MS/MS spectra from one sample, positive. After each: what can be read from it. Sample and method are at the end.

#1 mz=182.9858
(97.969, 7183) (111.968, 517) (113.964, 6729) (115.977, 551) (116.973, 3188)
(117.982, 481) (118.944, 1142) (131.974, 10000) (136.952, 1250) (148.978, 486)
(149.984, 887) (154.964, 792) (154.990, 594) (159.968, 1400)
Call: Reads as inorganic or metal-containing ion. Retention 12.5 min.

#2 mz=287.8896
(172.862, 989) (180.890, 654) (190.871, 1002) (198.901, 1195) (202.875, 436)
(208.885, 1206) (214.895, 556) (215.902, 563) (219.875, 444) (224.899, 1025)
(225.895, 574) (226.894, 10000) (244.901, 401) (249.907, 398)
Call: Reads as inorganic or metal-containing ion. Retention 12.5 min.

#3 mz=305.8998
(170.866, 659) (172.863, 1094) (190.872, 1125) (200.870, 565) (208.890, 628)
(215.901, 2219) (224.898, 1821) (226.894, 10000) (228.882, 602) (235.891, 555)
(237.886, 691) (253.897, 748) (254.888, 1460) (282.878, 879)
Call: Reads as inorganic or metal-containing ion. Retention 12.5 min.

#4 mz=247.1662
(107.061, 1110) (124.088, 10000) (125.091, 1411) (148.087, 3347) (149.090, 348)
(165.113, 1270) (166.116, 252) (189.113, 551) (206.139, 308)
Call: The ion is C12H19N6+. This scan alone may not settle the call. Retention 12.2 min.
Assigned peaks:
107.061 C6H7N2+
124.088 C6H10N3+
148.087 C8H10N3+ loss of C4H9N3
165.113 C8H13N4+ loss of C4H6N2
189.113 C10H13N4+ loss of C2H6N2

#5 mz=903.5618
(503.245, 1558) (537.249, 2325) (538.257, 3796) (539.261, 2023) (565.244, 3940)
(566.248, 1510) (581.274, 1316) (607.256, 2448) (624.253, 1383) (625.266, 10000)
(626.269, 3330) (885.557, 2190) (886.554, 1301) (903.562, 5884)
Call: Tentative composition C55H75N4O7+. Another ion of the same compound would help confirm this. Retention 12.1 min.
Assigned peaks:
537.249 C32H33N4O4+
539.261 C29H37N3O7+•
565.244 C33H33N4O5+
581.274 C34H37N4O5+
607.256 C35H35N4O6+
625.266 C35H37N4O7+
903.562 C55H75N4O7+ (precursor)

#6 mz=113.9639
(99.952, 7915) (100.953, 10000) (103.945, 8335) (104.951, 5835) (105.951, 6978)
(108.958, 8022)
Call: Reads as inorganic or metal-containing ion. Retention 12.5 min.

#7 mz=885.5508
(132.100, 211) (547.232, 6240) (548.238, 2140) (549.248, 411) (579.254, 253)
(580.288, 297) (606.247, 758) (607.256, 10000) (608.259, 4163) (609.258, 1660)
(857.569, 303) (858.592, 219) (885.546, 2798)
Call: Ion C55H73N4O6+, likely [M+H]+ of C55H72N4O6; structure open. Likely class: Tetrapyrroles and derivatives. Retention 12.1 min.
Assigned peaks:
547.232 C33H31N4O4+
549.248 C33H33N4O4+
607.256 C35H35N4O6+
885.546 C55H73N4O6+ (precursor)
Ranked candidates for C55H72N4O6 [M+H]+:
C=CC1=C(C)C2=NC1=CC1=NC(=C(CC)C1=CO)C=c1[nH]c3c(c1C)C(=O)C(C(=O)OC)C=3C1=NC(=C2)C(C)C1CCC(=O)OCC=C(C)CCCC(C)CCCC(C)CCCC(C)C, p=0.30
C=CC1=C(C)C2=NC1=CC1=NC(=CC3=NC4=C(C5=NC(=C2)C(C)C5CCC(=O)OCC=C(C)CCCC(C)CCCC(C)CCCC(C)C)C(O)(C(=O)OC)C(=O)C4=C3C)C(CC)=C1C, p=0.07
C=CC1=C2C=C3N=C(C=c4[nH]c5c(c4C)C(=O)C(C(=O)OC)C=5C4=NC(=CC(=N2)C1=CO)C(C)C4CCC(=O)OCC=C(C)CCCC(C)CCCC(C)CCCC(C)C)C(CC)=C3C, p=0.04
not listed, p=0.59

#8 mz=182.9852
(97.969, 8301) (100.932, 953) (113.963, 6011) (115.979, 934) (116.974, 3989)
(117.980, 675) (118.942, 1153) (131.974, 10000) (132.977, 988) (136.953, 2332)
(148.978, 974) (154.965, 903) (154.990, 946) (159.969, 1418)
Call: Reads as inorganic or metal-containing ion. Retention 12.5 min.

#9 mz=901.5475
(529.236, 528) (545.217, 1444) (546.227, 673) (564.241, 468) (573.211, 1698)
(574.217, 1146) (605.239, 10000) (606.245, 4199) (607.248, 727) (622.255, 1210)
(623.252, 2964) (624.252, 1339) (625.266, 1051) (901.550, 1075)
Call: [M+H]+ of C55H72N4O7; a weak lead is C=Cc1c(C)c2cc3nc(c4c5[nH]c(cc6nc(cc1[nH]2)C(C=O)=C6CC)c(C)c5C(=O)C4(O)C(=O)OC)C(CCC(=O)OCC=C(C)CCCC(C)CCCC(C)CCCC(C)C)C3C or something close to it. Likely class: Tetrapyrroles and derivatives. Retention 11.8 min.
Assigned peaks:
529.236 C36H33O4+
545.217 C33H29N4O4+
546.227 C35H32NO5+
573.211 C34H29N4O5+
605.239 C35H33N4O6+
622.255 C36H36N3O7+
623.252 C35H35N4O7+
625.266 C35H37N4O7+
901.550 C55H73N4O7+ (precursor)
Ranked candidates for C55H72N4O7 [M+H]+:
C=Cc1c(C)c2cc3nc(c4c5[nH]c(cc6nc(cc1[nH]2)C(C=O)=C6CC)c(C)c5C(=O)C4(O)C(=O)OC)C(CCC(=O)OCC=C(C)CCCC(C)CCCC(C)CCCC(C)C)C3C, p=0.51
not listed, p=0.49

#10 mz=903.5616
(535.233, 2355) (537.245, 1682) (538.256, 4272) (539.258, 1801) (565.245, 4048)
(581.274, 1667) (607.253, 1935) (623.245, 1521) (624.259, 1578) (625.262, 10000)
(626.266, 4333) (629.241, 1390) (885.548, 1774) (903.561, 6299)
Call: Tentative composition C55H75N4O7+. Another ion of the same compound would help confirm this. Retention 12.1 min.
Assigned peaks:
535.233 C32H31N4O4+
537.245 C29H35N3O7+•
565.245 C33H33N4O5+
581.274 C34H37N4O5+
607.253 C35H35N4O6+
624.259 C35H36N4O7+•
625.262 C35H37N4O7+
885.548 C55H73N4O6+ loss of H2O
903.561 C55H75N4O7+ (precursor)

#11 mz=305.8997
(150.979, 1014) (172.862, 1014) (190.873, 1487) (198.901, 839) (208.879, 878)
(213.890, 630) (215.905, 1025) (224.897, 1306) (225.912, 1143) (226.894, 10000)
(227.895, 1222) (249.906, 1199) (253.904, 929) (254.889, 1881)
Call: Reads as inorganic or metal-containing ion. This scan alone may not settle the call. Retention 12.5 min.

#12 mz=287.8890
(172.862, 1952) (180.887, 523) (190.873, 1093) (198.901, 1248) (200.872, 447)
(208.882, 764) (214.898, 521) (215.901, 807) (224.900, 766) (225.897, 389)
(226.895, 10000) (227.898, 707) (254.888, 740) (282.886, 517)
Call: Reads as inorganic or metal-containing ion. Retention 12.6 min.

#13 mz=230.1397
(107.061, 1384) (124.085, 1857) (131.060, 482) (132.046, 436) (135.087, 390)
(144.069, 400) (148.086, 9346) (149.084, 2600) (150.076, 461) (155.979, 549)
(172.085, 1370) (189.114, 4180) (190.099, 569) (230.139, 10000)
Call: The ion is C12H16N5+. Likely class: Diazines. This scan alone may not settle the call. Retention 12.3 min.
Assigned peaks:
107.061 C6H7N2+
131.060 C8H7N2+ loss of C4H9N3
148.086 C8H10N3+ loss of C4H6N2
189.114 C10H13N4+ loss of C2H3N
230.139 C12H16N5+ (precursor)

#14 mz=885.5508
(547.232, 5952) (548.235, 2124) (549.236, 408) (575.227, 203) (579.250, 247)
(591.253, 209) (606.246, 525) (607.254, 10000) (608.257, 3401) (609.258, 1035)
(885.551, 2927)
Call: Ion C55H73N4O6+, likely [M+H]+ of C55H72N4O6; structure open. Likely class: Tetrapyrroles and derivatives. Retention 12.1 min.
Assigned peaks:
547.232 C33H31N4O4+
607.254 C35H35N4O6+
885.551 C55H73N4O6+ (precursor)
Ranked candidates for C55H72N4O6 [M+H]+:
C=CC1=C(C)C2=NC1=CC1=NC(=C(CC)C1=CO)C=c1[nH]c3c(c1C)C(=O)C(C(=O)OC)C=3C1=NC(=C2)C(C)C1CCC(=O)OCC=C(C)CCCC(C)CCCC(C)CCCC(C)C, p=0.30
C=CC1=C(C)C2=NC1=CC1=NC(=CC3=NC4=C(C5=NC(=C2)C(C)C5CCC(=O)OCC=C(C)CCCC(C)CCCC(C)CCCC(C)C)C(O)(C(=O)OC)C(=O)C4=C3C)C(CC)=C1C, p=0.07
C=CC1=C2C=C3N=C(C=c4[nH]c5c(c4C)C(=O)C(C(=O)OC)C=5C4=NC(=CC(=N2)C1=CO)C(C)C4CCC(=O)OCC=C(C)CCCC(C)CCCC(C)CCCC(C)C)C(CC)=C3C, p=0.04
not listed, p=0.59

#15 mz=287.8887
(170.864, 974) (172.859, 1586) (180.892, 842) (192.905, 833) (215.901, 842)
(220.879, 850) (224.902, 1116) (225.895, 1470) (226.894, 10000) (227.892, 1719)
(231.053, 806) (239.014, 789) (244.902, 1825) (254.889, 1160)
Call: Reads as inorganic or metal-containing ion. Retention 12.7 min.

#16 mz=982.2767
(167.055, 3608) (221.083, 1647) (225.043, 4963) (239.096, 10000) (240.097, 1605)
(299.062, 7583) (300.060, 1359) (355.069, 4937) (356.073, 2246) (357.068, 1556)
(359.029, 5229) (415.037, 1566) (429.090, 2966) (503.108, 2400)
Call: Reads as siloxane background ion. Retention 11.8 min.

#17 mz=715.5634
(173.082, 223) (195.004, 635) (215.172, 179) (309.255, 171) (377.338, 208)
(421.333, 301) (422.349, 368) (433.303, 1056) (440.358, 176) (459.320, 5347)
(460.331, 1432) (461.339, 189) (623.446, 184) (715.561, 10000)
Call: Tentative composition C46H76NaO4+. Another ion of the same compound would help confirm this. Retention 11.9 min.

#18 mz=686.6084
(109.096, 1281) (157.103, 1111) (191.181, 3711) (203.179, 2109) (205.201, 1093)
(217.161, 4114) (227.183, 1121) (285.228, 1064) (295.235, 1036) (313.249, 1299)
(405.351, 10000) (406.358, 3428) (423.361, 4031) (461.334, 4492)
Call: Tentative composition C44H80NO4+. Much of the strong signal is not assigned to this ion. Retention 11.8 min.

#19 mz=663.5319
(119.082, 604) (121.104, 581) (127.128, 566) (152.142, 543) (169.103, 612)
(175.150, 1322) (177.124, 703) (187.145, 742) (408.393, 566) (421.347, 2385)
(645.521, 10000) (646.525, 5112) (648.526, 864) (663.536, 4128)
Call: Reads as inorganic or metal-containing ion. Retention 11.8 min.

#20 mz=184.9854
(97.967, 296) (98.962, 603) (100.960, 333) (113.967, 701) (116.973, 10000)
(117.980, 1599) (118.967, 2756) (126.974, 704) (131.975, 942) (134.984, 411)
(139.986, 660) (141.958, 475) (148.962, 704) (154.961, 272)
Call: Reads as inorganic or metal-containing ion. Retention 12.4 min.

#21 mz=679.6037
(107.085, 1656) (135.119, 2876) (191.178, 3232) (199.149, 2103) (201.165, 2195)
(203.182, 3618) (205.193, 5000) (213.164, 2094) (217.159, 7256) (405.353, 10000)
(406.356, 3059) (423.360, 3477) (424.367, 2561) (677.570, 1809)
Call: Tentative composition C46H79O3+. This scan alone may not settle the call. Retention 11.9 min.

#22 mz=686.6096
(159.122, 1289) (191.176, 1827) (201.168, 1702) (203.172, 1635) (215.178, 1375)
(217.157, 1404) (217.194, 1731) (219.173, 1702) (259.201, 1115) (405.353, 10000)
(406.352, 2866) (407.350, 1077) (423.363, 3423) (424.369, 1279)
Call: The ion is C44H80NO4+. This scan alone may not settle the call. Much of the strong signal is not assigned to this ion. Retention 11.8 min.

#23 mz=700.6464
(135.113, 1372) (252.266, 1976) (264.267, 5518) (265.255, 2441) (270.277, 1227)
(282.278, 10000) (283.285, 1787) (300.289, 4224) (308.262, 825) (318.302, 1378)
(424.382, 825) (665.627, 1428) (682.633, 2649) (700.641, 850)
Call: Ion C42H86NO6+, likely [M+H]+ of C42H85NO6; structure open. This scan alone may not settle the call. Retention 11.5 min.
Assigned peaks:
264.267 C18H34N+
282.278 C18H36NO+
300.289 C18H38NO2+
682.633 C42H84NO5+ loss of H2O
700.641 C42H86NO6+ (precursor)

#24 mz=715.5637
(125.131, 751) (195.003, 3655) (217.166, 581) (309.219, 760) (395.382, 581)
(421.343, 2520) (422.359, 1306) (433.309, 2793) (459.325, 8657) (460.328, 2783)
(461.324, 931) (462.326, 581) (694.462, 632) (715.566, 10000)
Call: Tentative composition C46H76NaO4+. This scan alone may not settle the call. Retention 11.9 min.
Assigned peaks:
309.219 C20H30NaO+
421.343 C28H46NaO+
459.325 C30H44NaO2+
715.566 C46H76NaO4+ (precursor)

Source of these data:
Source: Atta texana
Mass spectrometer: maXis
This injection: method: C18 reversed phase LC, maXis Q-TOF, ESI positive; material: ant trash material; extract: dichloromethane-methanol (2:1); setting: trash location TB
Title: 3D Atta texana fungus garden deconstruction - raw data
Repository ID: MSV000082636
